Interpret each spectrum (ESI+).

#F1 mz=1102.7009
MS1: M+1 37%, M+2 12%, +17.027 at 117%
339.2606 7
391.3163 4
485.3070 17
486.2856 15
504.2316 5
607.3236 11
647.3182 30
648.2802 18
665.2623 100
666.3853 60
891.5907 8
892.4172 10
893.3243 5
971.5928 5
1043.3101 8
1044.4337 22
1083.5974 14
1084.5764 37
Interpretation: [M+H]+ of C60H92N8O11; a weak lead is Aureobasidin A, CCC(C)C1NC(=O)C2CCCN2C(=O)C(Cc2ccccc2)N(C)C(=O)C(Cc2ccccc2)NC(=O)C(C(C)C)N(C)C(=O)C(C(C)CC)OC(=O)C(C(C)(C)O)N(C)C(=O)C(CC(C)C)NC(=O)C(C(C)C)N(C)C1=O or something close to it. The selected precursor is its M+1 isotope peak. Retention 9.4 min. Energy setting: 35.

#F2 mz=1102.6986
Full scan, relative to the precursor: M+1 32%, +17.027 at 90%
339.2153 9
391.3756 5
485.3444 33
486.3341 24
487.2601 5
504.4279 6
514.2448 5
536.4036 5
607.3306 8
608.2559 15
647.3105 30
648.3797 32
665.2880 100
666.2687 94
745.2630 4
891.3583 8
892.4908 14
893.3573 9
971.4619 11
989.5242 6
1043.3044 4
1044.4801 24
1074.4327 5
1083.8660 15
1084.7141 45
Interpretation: [M+H]+ of C60H92N8O11; a weak lead is Aureobasidin A, CCC(C)C1NC(=O)C2CCCN2C(=O)C(Cc2ccccc2)N(C)C(=O)C(Cc2ccccc2)NC(=O)C(C(C)C)N(C)C(=O)C(C(C)CC)OC(=O)C(C(C)(C)O)N(C)C(=O)C(CC(C)C)NC(=O)C(C(C)C)N(C)C1=O or something close to it. The selected precursor is its M+1 isotope peak. Retention 9.4 min. Energy setting: 35.

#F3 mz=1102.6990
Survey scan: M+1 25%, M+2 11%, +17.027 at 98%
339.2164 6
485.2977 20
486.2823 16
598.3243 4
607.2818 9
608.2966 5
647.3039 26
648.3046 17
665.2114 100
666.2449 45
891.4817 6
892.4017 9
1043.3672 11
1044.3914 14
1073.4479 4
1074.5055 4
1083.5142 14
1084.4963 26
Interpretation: [M+H]+ of C60H92N8O11; a weak lead is Aureobasidin A, CCC(C)C1NC(=O)C2CCCN2C(=O)C(Cc2ccccc2)N(C)C(=O)C(Cc2ccccc2)NC(=O)C(C(C)C)N(C)C(=O)C(C(C)CC)OC(=O)C(C(C)(C)O)N(C)C(=O)C(CC(C)C)NC(=O)C(C(C)C)N(C)C1=O or something close to it. The selected precursor is its M+1 isotope peak. Retention 9.4 min. Energy setting: 35.

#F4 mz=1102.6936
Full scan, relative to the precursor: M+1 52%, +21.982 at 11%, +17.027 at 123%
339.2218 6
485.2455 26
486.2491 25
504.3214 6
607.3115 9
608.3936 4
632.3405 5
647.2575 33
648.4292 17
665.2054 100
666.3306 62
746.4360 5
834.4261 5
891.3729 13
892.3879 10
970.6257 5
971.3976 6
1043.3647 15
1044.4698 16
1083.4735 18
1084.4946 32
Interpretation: [M+H]+ of C60H92N8O11; a weak lead is Aureobasidin A, CCC(C)C1NC(=O)C2CCCN2C(=O)C(Cc2ccccc2)N(C)C(=O)C(Cc2ccccc2)NC(=O)C(C(C)C)N(C)C(=O)C(C(C)CC)OC(=O)C(C(C)(C)O)N(C)C(=O)C(CC(C)C)NC(=O)C(C(C)C)N(C)C1=O or something close to it. Class: Peptidomimetics. The selected precursor is its M+1 isotope peak. Retention 9.5 min. Energy setting: 35.

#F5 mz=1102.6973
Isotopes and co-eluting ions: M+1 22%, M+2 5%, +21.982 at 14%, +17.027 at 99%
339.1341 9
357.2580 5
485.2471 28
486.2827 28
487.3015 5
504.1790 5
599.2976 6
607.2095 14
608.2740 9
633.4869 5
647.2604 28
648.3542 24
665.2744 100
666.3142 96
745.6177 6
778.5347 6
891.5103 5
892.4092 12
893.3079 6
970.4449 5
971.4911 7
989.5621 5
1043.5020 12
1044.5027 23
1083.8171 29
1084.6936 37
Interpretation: [M+H]+ of C60H92N8O11; a weak lead is Aureobasidin A, CCC(C)C1NC(=O)C2CCCN2C(=O)C(Cc2ccccc2)N(C)C(=O)C(Cc2ccccc2)NC(=O)C(C(C)C)N(C)C(=O)C(C(C)CC)OC(=O)C(C(C)(C)O)N(C)C(=O)C(CC(C)C)NC(=O)C(C(C)C)N(C)C1=O or something close to it. The selected precursor is its M+1 isotope peak. Retention 9.5 min. Energy setting: 35.

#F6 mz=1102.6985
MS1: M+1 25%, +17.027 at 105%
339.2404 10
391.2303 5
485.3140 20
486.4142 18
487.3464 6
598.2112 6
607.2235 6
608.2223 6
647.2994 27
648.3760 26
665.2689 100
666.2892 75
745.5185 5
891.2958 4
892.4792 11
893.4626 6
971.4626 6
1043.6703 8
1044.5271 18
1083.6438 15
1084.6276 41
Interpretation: [M+H]+ of C60H92N8O11; a weak lead is Aureobasidin A, CCC(C)C1NC(=O)C2CCCN2C(=O)C(Cc2ccccc2)N(C)C(=O)C(Cc2ccccc2)NC(=O)C(C(C)C)N(C)C(=O)C(C(C)CC)OC(=O)C(C(C)(C)O)N(C)C(=O)C(CC(C)C)NC(=O)C(C(C)C)N(C)C1=O or something close to it. The selected precursor is its M+1 isotope peak. Retention 9.6 min. Energy setting: 35.

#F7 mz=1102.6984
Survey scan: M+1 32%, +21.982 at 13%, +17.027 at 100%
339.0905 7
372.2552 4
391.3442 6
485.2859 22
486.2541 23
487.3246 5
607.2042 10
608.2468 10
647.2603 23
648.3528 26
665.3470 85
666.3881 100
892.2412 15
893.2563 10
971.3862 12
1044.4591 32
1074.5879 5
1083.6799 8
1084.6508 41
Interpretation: [M+H]+ of C60H92N8O11; a weak lead is Aureobasidin A, CCC(C)C1NC(=O)C2CCCN2C(=O)C(Cc2ccccc2)N(C)C(=O)C(Cc2ccccc2)NC(=O)C(C(C)C)N(C)C(=O)C(C(C)CC)OC(=O)C(C(C)(C)O)N(C)C(=O)C(CC(C)C)NC(=O)C(C(C)C)N(C)C1=O or something close to it. The selected precursor is its M+1 isotope peak. Retention 9.6 min. Energy setting: 35.

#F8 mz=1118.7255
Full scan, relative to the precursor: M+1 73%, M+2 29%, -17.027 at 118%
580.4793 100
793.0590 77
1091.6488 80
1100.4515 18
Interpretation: Ion formula C60H96N9O11+; adduct and structure open. Another ion of the same compound would help confirm this. Some main peaks are unassigned, so the spectrum may be mixed. Retention 9.6 min. Energy setting: 35.

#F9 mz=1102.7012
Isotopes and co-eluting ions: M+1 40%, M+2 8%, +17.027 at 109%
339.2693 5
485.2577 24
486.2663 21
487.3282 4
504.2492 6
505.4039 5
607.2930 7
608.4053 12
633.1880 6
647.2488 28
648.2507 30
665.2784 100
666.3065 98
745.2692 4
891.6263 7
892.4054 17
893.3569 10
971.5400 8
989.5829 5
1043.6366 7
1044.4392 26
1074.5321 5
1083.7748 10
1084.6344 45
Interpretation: [M+H]+ of C60H92N8O11; a weak lead is Aureobasidin A, CCC(C)C1NC(=O)C2CCCN2C(=O)C(Cc2ccccc2)N(C)C(=O)C(Cc2ccccc2)NC(=O)C(C(C)C)N(C)C(=O)C(C(C)CC)OC(=O)C(C(C)(C)O)N(C)C(=O)C(CC(C)C)NC(=O)C(C(C)C)N(C)C1=O or something close to it. The selected precursor is its M+1 isotope peak. Retention 9.7 min. Energy setting: 35.

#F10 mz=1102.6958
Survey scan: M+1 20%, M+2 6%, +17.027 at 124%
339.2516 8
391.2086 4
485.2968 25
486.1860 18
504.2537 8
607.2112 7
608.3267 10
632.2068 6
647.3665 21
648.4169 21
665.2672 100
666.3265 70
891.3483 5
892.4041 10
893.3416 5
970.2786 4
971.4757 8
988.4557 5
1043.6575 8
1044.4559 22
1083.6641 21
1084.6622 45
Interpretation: [M+H]+ of C60H92N8O11; a weak lead is Aureobasidin A, CCC(C)C1NC(=O)C2CCCN2C(=O)C(Cc2ccccc2)N(C)C(=O)C(Cc2ccccc2)NC(=O)C(C(C)C)N(C)C(=O)C(C(C)CC)OC(=O)C(C(C)(C)O)N(C)C(=O)C(CC(C)C)NC(=O)C(C(C)C)N(C)C1=O or something close to it. The selected precursor is its M+1 isotope peak. Retention 9.7 min. Energy setting: 35.

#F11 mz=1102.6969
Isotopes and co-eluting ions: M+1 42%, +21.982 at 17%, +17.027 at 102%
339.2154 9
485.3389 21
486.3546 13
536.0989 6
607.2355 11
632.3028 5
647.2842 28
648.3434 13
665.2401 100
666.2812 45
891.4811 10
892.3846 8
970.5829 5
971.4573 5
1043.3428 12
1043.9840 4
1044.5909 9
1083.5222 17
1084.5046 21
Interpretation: [M+H]+ of C60H92N8O11; a weak lead is Aureobasidin A, CCC(C)C1NC(=O)C2CCCN2C(=O)C(Cc2ccccc2)N(C)C(=O)C(Cc2ccccc2)NC(=O)C(C(C)C)N(C)C(=O)C(C(C)CC)OC(=O)C(C(C)(C)O)N(C)C(=O)C(CC(C)C)NC(=O)C(C(C)C)N(C)C1=O or something close to it. Class: Peptidomimetics. The selected precursor is its M+1 isotope peak. Retention 9.7 min. Energy setting: 35.

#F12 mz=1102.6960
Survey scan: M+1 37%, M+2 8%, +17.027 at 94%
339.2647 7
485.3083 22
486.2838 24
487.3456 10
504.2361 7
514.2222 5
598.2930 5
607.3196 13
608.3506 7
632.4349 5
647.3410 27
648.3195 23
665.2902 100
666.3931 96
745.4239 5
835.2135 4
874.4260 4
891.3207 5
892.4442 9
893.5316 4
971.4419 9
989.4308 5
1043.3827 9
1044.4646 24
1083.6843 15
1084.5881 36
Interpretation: [M+H]+ of C60H92N8O11; a weak lead is Aureobasidin A, CCC(C)C1NC(=O)C2CCCN2C(=O)C(Cc2ccccc2)N(C)C(=O)C(Cc2ccccc2)NC(=O)C(C(C)C)N(C)C(=O)C(C(C)CC)OC(=O)C(C(C)(C)O)N(C)C(=O)C(CC(C)C)NC(=O)C(C(C)C)N(C)C1=O or something close to it. Class: Peptidomimetics. The selected precursor is its M+1 isotope peak. Retention 9.8 min. Energy setting: 35.

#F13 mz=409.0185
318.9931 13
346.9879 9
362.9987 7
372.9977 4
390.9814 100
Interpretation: Likely inorganic or metal-containing ion. Retention 10.1 min. Energy setting: 35.

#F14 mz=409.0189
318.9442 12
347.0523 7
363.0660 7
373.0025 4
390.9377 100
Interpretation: Likely inorganic or metal-containing ion. A better scan would help confirm this. Retention 10.2 min. Energy setting: 35.

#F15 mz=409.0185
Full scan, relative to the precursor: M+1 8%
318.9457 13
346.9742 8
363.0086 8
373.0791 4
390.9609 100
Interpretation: Likely inorganic or metal-containing ion. A better scan would help confirm this. Retention 10.2 min. Energy setting: 35.

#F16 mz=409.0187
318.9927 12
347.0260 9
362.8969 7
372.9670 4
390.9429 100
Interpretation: Likely inorganic or metal-containing ion. A better scan would help confirm this. Retention 10.3 min. Energy setting: 35.

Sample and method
Species named by the depositors: Brassica oleracea var. capitata
Instrument: LTQ-FT (Thermo Fisher Scientific)
Sample metadata: organism: Brassica oleracea var. capitata; tissue: leaf; cultivar: Kinkei201gou
Study: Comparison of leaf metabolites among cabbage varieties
